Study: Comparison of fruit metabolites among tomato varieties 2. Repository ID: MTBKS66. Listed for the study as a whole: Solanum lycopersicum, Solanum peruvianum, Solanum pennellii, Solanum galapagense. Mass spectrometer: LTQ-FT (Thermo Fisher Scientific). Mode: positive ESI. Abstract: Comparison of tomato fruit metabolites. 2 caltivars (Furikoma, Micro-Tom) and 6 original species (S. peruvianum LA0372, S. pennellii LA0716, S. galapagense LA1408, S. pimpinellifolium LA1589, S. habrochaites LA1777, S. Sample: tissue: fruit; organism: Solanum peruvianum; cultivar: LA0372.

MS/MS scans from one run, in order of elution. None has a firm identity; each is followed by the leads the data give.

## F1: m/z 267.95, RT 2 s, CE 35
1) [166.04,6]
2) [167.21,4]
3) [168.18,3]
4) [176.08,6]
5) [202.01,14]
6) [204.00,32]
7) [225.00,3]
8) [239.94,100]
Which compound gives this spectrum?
Likely inorganic or metal-containing ion. (p = 0.80)

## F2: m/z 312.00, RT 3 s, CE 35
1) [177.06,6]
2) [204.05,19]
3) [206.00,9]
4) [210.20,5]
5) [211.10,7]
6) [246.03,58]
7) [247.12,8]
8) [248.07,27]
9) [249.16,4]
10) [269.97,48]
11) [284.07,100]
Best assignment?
Likely inorganic or metal-containing ion. A better scan would help confirm this. (p = 0.78)

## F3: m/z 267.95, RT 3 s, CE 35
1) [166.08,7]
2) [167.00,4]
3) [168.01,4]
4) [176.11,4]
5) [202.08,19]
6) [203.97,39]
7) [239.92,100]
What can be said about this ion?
Likely inorganic or metal-containing ion. A better scan would help confirm this. (p = 0.78)

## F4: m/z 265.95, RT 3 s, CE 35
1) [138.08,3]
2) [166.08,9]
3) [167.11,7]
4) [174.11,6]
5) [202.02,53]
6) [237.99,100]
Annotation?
Likely inorganic or metal-containing ion. A better scan would help confirm this. (p = 0.78)

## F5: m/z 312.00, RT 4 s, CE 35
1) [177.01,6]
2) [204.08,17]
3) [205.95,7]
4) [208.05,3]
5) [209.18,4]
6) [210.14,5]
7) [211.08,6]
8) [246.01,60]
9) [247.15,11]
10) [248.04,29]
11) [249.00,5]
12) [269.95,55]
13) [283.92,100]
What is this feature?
Likely inorganic or metal-containing ion. A better scan would help confirm this. (p = 0.78)

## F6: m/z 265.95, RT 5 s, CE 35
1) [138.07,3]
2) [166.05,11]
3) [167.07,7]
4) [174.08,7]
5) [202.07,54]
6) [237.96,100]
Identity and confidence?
Likely inorganic or metal-containing ion. A better scan would help confirm this. (p = 0.78)

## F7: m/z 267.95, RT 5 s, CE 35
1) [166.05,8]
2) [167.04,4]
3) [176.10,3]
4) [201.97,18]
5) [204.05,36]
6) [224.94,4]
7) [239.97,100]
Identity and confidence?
Likely inorganic or metal-containing ion. A better scan would help confirm this. (p = 0.78)

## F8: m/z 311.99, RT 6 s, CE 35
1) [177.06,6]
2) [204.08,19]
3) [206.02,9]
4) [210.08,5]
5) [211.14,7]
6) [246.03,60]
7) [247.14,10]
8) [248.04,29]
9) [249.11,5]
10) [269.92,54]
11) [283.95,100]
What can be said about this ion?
Likely inorganic or metal-containing ion. A better scan would help confirm this. (p = 0.78)

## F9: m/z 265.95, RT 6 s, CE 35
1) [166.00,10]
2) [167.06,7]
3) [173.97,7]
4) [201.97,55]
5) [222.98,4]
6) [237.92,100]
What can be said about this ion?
Likely inorganic or metal-containing ion. (p = 0.65)

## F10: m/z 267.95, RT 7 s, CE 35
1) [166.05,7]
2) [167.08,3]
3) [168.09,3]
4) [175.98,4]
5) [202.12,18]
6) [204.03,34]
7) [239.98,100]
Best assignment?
Likely inorganic or metal-containing ion. A better scan would help confirm this. (p = 0.77)

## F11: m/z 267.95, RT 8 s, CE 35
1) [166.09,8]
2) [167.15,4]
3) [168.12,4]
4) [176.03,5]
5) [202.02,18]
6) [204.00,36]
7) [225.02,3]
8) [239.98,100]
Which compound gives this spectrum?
Likely inorganic or metal-containing ion. A better scan would help confirm this. (p = 0.78)

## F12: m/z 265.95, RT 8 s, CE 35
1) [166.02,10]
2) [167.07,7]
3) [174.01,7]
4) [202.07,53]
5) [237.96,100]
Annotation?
Likely inorganic or metal-containing ion. A better scan would help confirm this. (p = 0.78)

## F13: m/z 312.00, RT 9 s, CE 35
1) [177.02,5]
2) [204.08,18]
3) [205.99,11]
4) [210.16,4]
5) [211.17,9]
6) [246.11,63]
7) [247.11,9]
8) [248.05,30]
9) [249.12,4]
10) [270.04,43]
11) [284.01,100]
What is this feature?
Likely inorganic or metal-containing ion. A better scan would help confirm this. (p = 0.78)

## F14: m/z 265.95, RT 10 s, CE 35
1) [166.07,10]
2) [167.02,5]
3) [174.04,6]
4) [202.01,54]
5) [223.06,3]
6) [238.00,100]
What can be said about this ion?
Likely inorganic or metal-containing ion. A better scan would help confirm this. (p = 0.78)

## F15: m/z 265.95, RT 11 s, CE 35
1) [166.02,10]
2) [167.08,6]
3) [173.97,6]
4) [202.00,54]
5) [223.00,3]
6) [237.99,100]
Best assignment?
Likely inorganic or metal-containing ion. A better scan would help confirm this. (p = 0.78)

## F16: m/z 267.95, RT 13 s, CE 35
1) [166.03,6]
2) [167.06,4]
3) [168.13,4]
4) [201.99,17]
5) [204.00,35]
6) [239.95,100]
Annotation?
Likely inorganic or metal-containing ion. A better scan would help confirm this. (p = 0.78)

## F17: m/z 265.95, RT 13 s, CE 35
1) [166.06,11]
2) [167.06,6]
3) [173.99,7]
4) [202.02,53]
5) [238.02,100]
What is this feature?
Likely inorganic or metal-containing ion. A better scan would help confirm this. (p = 0.78)

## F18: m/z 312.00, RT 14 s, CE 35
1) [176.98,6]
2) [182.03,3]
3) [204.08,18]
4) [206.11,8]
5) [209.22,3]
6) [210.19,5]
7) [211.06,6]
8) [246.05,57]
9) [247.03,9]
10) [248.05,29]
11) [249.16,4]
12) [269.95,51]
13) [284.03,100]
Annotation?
Likely inorganic or metal-containing ion. A better scan would help confirm this. (p = 0.78)

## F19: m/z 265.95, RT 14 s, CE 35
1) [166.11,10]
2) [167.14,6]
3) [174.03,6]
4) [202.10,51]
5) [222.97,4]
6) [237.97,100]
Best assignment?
Likely inorganic or metal-containing ion. A better scan would help confirm this. (p = 0.78)
